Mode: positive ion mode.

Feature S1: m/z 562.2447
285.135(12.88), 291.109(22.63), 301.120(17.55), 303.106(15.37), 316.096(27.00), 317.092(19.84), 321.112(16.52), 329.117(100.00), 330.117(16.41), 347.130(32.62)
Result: Ranked ion formulas (unconfirmed): C30H37NNaO8+ (score 0.09, explains 96%). Retention 3.5 min.

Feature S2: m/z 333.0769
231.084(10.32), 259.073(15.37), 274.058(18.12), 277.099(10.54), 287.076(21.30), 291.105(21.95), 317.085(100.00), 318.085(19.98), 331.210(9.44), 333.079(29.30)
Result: Ion formula probably C20H13O5+. This scan alone may not settle the call. Some main peaks are unassigned, so the spectrum may be mixed. Retention 3.4 min.

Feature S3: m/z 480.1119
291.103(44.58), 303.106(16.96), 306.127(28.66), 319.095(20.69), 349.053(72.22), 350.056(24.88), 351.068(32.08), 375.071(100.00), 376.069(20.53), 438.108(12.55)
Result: Mass differences fit C5H7NO3 to 351.068. Ranked ion formulas (unconfirmed): C25H22NO7S+ (score 0.13, explains 100%). Retention 3.5 min.

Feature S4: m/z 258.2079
86.094(8.70), 95.076(5.14), 109.101(100.00) <C8H13+>, 110.100(10.28), 115.050(7.51), 132.105(12.26), 163.014(7.90), 207.028(8.30), 213.040(8.11), 243.069(15.81)
Result: Ion formula probably C14H28NO3+. Retention 3.5 min.

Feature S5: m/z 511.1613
291.103(100.00) <C19H15O3+>, 292.107(17.64), 293.116(6.74) <C19H17O3+>, 303.104(22.72), 304.107(9.59), 315.103(16.46) <C21H15O3+>, 319.098(18.40) <C20H15O4+>, 321.109(6.70) <C20H17O4+>, 331.102(10.67) <C14H19O9+>, 401.109(6.70)
Result: Ion formula probably C27H27O10+. Retention 3.6 min.

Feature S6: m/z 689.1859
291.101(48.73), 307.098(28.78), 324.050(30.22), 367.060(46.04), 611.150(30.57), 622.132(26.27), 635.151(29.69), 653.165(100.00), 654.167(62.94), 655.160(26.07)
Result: Mass differences fit 2 H2O to 653.165, 3 H2O to 635.151. Retention 3.4 min.

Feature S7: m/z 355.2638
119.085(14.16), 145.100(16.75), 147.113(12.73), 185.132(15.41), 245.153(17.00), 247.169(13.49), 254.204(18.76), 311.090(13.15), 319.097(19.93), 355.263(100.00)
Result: Ion formula probably C24H35O2+. Retention 3.4 min.

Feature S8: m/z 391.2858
145.100(9.84) <C11H13+>, 147.123(5.95), 199.144(6.70), 213.167(11.57), 245.154(6.99) <C16H21O2+>, 261.190(7.78), 317.081(17.52), 337.252(6.89) <C24H33O+ loss of 3 H2O>, 355.264(100.00) <C24H35O2+ loss of 2 H2O>, 356.267(23.82)
Result: The ion is C24H39O4+. This scan alone may not settle the call. Retention 3.4 min.

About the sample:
Source: Streptomyces sp. QL37
MS platform: microTOF LC
Preparation in this study: Culture extracts diluted 1:10 and analysed by microTOF LC-MS; media controls diluted 1:10 or 1:100.
Genotype: knockout of lugOIV
Medium: R5 medium
Data set: Streptomyces species QL37 standards
